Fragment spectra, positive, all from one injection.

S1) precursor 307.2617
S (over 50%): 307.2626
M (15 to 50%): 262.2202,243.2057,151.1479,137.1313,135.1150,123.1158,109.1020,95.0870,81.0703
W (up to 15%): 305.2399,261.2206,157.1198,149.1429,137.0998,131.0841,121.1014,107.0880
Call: The ion is C20H35O2+. Retention 6.7 min.

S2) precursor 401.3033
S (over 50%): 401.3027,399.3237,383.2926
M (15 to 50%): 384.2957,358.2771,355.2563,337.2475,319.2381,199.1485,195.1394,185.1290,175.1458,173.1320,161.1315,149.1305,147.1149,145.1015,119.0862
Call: Best ion formula, uncertain: C26H41O3+. This scan alone may not settle the call. Retention 6.7 min.

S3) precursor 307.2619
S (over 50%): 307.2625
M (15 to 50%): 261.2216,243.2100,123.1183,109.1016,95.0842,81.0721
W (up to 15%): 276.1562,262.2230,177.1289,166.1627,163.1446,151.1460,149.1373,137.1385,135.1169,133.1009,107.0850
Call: The ion is C20H35O2+. This scan alone may not settle the call. Retention 6.7 min.

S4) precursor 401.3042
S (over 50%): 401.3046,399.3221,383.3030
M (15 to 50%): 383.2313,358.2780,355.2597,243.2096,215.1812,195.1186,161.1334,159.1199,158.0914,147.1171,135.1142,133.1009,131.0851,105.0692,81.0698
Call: Best ion formula, uncertain: C26H41O3+. Some main peaks are unassigned, so the spectrum may be mixed. Retention 6.7 min.

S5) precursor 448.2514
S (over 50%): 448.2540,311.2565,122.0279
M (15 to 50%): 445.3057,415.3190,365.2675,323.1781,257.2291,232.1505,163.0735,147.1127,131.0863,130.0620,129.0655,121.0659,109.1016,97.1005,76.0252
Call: Low-mass fragments fit 109.1016 C8H13+, 97.1005 C7H13+. Retention 6.7 min.

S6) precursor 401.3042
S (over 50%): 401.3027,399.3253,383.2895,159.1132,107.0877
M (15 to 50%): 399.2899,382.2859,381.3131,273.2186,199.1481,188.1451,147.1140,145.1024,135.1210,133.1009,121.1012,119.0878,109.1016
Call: The ion is C26H41O3+. Retention 6.8 min.

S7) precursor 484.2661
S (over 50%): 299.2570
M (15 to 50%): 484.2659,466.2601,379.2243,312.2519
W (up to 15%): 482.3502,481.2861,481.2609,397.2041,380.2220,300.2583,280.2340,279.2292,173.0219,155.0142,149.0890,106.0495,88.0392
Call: A weak lead: LPS 15:0, C21H42NO9P, [M+H]+. Retention 6.8 min.
Peak assignments: 88.0392 C3H6NO2+; 106.0495 C3H8NO3+; 279.2292 C18H31O2+; 299.2570 C18H35O3+; 312.2519 C18H34NO3+; 379.2243 C18H36O6P+; 484.2659 C21H43NO9P+ precursor

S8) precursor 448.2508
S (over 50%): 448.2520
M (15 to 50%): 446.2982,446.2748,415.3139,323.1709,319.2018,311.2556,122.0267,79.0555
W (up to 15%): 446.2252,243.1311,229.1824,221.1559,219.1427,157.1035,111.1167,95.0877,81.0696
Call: Low-mass fragments fit 111.1167 C8H15+, 81.0696 C6H9+. Retention 6.8 min.

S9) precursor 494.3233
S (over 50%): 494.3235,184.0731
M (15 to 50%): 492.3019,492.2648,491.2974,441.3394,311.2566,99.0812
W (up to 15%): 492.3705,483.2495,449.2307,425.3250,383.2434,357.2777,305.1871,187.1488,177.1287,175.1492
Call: The ion is C24H49NO7P+. This scan alone may not settle the call. Retention 6.8 min.

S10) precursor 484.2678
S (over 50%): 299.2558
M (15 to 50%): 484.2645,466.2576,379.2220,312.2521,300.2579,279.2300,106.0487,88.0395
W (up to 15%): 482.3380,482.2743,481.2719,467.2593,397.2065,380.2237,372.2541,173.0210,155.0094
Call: A weak lead: LPS 15:0, C21H42NO9P, [M+H]+. Retention 6.8 min.
Peak assignments: 88.0395 C3H6NO2+; 106.0487 C3H8NO3+; 155.0094 C3H8O5P+; 173.0210 C3H10O6P+; 279.2300 C18H31O2+; 299.2558 C18H35O3+; 312.2521 C18H34NO3+; 379.2220 C18H36O6P+; 466.2576 C21H41NO8P+ (loss of H2O); 484.2645 C21H43NO9P+ precursor

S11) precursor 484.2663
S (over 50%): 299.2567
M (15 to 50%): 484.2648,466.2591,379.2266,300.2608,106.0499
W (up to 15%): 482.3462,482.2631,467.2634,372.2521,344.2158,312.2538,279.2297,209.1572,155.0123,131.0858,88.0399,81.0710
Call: A weak lead: LPS 15:0, C21H42NO9P, [M+H]+. Retention 6.8 min.
Peak assignments: 88.0399 C3H6NO2+; 106.0499 C3H8NO3+; 131.0858 C10H11+; 279.2297 C18H31O2+; 299.2567 C18H35O3+; 312.2538 C18H34NO3+; 344.2158 C14H35NO6P+; 372.2521 C16H39NO6P+; 484.2648 C21H43NO9P+ precursor

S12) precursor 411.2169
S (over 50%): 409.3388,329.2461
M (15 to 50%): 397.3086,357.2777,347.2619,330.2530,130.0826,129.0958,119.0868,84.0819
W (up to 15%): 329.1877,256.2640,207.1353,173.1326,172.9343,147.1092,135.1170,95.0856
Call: Low-mass fragments fit 173.1326 C13H17+, 135.1170 C10H15+, 95.0856 C7H11+. Retention 6.8 min.

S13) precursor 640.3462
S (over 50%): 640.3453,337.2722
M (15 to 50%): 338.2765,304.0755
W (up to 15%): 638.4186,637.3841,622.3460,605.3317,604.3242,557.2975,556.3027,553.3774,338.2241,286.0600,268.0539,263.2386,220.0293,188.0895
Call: Likely formula C29H54NO12P ([M+H]+, ion C29H55NO12P+). Likely class: Glycerophospholipids. This scan alone may not settle the call. Retention 6.8 min.
Candidates for C29H54NO12P [M+H]+, with the chance of each: CCCCCC=CCC=CCCCCCCCC(=O)OC(CO)COP(=O)(O)OCCNCC1(O)OCC(O)C(O)C1O (0.17); CCCCCC=CCC=CCCCCCCCC(=O)OCC(O)COP(=O)(O)OCCNCC1(O)OCC(O)C(O)C1O (0.16); none of these (0.67)
Peak assignments: 188.0895 C8H14NO4+; 286.0600 C15H13NO3P+; 337.2722 C21H37O3+; 556.3027 C28H47NO8P+ (loss of CH8O4); 604.3242 C29H51NO10P+ (loss of 2 H2O); 640.3453 C29H55NO12P+ precursor

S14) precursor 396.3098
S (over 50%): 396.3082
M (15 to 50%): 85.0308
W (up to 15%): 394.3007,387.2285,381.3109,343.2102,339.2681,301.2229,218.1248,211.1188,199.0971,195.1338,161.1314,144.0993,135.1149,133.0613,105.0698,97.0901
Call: The ion is C23H42NO4+. This scan alone may not settle the call. Retention 6.8 min.

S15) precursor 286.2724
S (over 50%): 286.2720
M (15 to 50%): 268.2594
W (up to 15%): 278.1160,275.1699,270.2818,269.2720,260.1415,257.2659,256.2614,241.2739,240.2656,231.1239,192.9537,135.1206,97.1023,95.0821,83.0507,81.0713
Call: The ion is C17H36NO2+. This scan alone may not settle the call. Retention 6.9 min.

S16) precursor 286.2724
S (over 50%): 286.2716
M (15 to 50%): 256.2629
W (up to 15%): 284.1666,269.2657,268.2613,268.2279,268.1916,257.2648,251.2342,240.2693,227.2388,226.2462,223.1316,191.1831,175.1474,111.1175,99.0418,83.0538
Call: Likely formula C17H35NO2 ([M+H]+, ion C17H36NO2+). Retention 6.9 min.

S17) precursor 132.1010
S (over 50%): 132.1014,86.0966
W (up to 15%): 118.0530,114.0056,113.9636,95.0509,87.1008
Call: Tentatively Leucine, CC(C)CC(N)C(=O)O or a related isomer (C6H13NO2, [M+H]+). Likely class: Carboxylic acids and derivatives. Retention 6.9 min.
Candidates for C6H13NO2 [M+H]+, with the chance of each: Leucine, CC(C)CC(N)C(=O)O (0.61); Isoleucine, CCC(C)C(N)C(=O)O (0.07); none of these (0.32)
Peak assignments: 86.0966 C5H12N+ (loss of CH2O2); 132.1014 C6H14NO2+ precursor

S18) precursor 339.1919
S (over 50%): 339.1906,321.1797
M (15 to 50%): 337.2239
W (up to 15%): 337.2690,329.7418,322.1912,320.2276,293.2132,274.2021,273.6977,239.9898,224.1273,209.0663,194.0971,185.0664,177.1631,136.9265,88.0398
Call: The ion is C20H28NaO3+. This scan alone may not settle the call. Retention 6.9 min.

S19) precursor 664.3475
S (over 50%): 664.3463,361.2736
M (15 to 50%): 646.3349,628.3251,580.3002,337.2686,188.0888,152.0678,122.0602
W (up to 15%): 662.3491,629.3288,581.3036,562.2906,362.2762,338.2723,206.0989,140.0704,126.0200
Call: Best ion formula, uncertain: C31H55NO12P+. Retention 7.0 min.
Candidates for C31H54NO12P [M+H]+, with the chance of each: CCCCCC=CCC=CCC=CCC=CCCCC(=O)OC(CO)COP(=O)(O)OCCNCC1(O)OCC(O)C(O)C1O (in silico) (0.08); CCCCCC=CCC=CCC=CCC=CCCCC(=O)OCC(O)COP(=O)(O)OCCNCC1(O)OCC(O)C(O)C1O (in silico) (0.06); none of these (0.86)
Peak assignments: 122.0602 C7H8NO+; 140.0704 C7H10NO2+; 361.2736 C23H37O3+; 562.2906 C30H45NO7P+; 580.3002 C30H47NO8P+ (loss of CH8O4); 628.3251 C31H51NO10P+ (loss of 2 H2O); 646.3349 C31H53NO11P+ (loss of H2O); 664.3463 C31H55NO12P+ precursor

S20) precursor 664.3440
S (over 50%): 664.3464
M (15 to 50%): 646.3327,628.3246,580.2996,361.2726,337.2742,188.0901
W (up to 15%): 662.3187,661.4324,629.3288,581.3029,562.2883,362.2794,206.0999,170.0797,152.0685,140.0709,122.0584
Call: Likely formula C31H54NO12P ([M+H]+, ion C31H55NO12P+). Retention 7.0 min.
Candidates for C31H54NO12P [M+H]+, with the chance of each: CCCCCC=CCC=CCC=CCC=CCCCC(=O)OC(CO)COP(=O)(O)OCCNCC1(O)OCC(O)C(O)C1O (in silico) (0.08); CCCCCC=CCC=CCC=CCC=CCCCC(=O)OCC(O)COP(=O)(O)OCCNCC1(O)OCC(O)C(O)C1O (in silico) (0.06); none of these (0.86)
Peak assignments: 122.0584 C7H8NO+; 140.0709 C7H10NO2+; 170.0797 C8H12NO3+; 188.0901 C8H14NO4+; 206.0999 C8H16NO5+; 337.2742 C21H37O3+; 361.2726 C23H37O3+; 362.2794 C19H41NO3P+; 562.2883 C30H45NO7P+; 580.2996 C30H47NO8P+ (loss of CH8O4); 628.3246 C31H51NO10P+ (loss of 2 H2O); 629.3288 C31H52NO10P+•; 646.3327 C31H53NO11P+ (loss of H2O); 664.3464 C31H55NO12P+ precursor

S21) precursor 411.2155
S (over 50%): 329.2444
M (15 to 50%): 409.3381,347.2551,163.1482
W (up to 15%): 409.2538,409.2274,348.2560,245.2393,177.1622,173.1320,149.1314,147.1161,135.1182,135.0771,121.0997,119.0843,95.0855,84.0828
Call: Best ion formula, uncertain: C20H36NaO5S+. Retention 7.0 min.
Peak assignments: 95.0855 C7H11+; 119.0843 C9H11+; 121.0997 C9H13+; 135.0771 C7H12NaO+; 147.1161 C11H15+; 149.1314 C11H17+; 163.1482 C12H19+; 173.1320 C13H17+; 177.1622 C13H21+; 329.2444 C20H34NaO2+ (loss of H2O3S); 347.2551 C20H36NaO3+ (loss of O2S)

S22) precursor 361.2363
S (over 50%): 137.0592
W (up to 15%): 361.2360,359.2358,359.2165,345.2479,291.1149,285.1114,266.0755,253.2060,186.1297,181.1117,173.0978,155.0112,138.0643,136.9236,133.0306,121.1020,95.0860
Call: Likely formula C22H32O4 ([M+H]+, ion C22H33O4+). Retention 7.0 min.
Peak assignments: 95.0860 C7H11+; 137.0592 C8H9O2+; 361.2360 C22H33O4+ precursor

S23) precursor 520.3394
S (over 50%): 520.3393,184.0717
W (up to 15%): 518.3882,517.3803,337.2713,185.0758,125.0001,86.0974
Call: Likely formula C26H50NO7P ([M+H]+, ion C26H51NO7P+). Likely class: Glycerophospholipids. Retention 7.0 min.
Peak assignments: 125.0001 C2H6O4P+; 184.0717 C5H15NO4P+; 520.3393 C26H51NO7P+ precursor

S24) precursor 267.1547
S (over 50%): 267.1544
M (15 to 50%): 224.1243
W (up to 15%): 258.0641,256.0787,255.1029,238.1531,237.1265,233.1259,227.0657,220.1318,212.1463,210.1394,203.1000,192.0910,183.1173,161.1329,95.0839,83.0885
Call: Best ion formula, uncertain: C13H24NaO4+. This ion alone may not settle the call. Some main peaks are unassigned, so the spectrum may be mixed. Retention 7.1 min.

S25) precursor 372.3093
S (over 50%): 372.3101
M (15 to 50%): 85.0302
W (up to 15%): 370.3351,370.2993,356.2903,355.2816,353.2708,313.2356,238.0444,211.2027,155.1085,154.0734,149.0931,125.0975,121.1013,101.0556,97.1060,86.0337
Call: Best ion formula, uncertain: C21H42NO4+. Retention 7.1 min.

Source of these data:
Sample origin: Mus musculus
Instrument: maXis
Preparation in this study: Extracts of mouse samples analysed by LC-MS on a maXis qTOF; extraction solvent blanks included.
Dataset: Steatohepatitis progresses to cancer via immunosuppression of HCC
